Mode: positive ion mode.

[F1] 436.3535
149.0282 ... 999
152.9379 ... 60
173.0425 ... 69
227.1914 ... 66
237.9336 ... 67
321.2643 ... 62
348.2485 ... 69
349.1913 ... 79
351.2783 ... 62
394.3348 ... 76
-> Best ion formula, uncertain: C23H51NO4P+. Much of the strong signal is not assigned to this ion. RT = 13.0 min

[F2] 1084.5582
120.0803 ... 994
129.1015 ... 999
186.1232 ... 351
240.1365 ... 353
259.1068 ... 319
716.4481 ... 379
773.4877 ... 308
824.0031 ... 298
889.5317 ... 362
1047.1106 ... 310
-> Fragments: 186.1232 C8H16N3O2+, 129.1015 C6H13N2O+, 120.0803 C8H10N+. Best ion formula, uncertain: C50H78N13O12S+. Estimated probability 0.57. RT = 6.7 min

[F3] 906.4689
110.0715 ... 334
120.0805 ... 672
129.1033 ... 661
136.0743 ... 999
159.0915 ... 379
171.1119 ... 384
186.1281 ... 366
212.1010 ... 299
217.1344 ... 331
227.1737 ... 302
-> Low-mass fragments fit 120.0805 C8H10N+. No confident formula. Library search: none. RT = 6.7 min

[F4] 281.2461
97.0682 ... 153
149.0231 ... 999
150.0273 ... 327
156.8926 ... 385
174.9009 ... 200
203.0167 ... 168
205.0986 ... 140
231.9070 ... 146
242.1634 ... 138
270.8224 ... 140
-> Best ion formula, uncertain: C18H33O2+. This scan alone may not settle the call. Much of the strong signal is not assigned to this ion. RT = 11.4 min

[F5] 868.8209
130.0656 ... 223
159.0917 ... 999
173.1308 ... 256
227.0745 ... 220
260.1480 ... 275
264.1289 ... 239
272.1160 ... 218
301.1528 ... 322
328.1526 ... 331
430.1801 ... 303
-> Low-mass fragments fit 130.0656 C9H8N+. No confident formula. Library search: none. RT = 6.2 min

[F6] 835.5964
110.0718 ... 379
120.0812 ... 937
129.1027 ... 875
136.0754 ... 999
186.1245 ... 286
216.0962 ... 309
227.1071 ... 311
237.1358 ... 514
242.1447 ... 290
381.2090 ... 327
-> Low-mass fragments fit 129.1027 C6H13N2O+, 120.0812 C8H10N+. No confident formula. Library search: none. RT = 6.8 min

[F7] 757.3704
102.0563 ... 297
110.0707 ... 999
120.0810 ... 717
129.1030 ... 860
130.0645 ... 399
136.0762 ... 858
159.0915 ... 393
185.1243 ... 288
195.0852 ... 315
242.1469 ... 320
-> Low-mass fragments fit 136.0762 C8H10NO+, 129.1030 C6H13N2O+, 120.0810 C8H10N+. No confident formula. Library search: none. RT = 6.8 min

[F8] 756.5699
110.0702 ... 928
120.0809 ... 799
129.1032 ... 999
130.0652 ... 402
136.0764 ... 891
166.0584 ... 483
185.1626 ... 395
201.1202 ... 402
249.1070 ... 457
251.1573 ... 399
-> Low-mass fragments fit 136.0764 C8H10NO+, 129.1032 C6H13N2O+, 120.0809 C8H10N+. No confident formula. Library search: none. RT = 6.8 min

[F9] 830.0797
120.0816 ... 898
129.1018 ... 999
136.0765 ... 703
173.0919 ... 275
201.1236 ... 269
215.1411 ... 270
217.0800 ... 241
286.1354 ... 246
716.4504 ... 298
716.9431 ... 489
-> Low-mass fragments fit 136.0765 C8H10NO+, 120.0816 C8H10N+. No confident formula. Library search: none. RT = 6.6 min

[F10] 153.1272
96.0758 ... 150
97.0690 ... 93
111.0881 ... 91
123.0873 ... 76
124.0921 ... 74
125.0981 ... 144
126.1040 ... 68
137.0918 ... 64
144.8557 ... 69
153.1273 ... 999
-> Best ion formula, uncertain: C10H17O+. RT = 15.6 min

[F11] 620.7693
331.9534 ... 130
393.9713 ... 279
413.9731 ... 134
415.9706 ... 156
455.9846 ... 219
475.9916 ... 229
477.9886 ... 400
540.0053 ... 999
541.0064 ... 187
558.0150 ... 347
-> Reads as inorganic or metal-containing ion. Estimated probability 0.80. RT = 4.1 min

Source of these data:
Sample origin: Homo sapiens
MS platform: maXis
Study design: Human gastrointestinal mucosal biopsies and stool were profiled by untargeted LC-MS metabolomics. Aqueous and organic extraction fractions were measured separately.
Method: aqueous extract, maXis
Material: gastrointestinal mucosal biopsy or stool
Title: Human dataset
Repository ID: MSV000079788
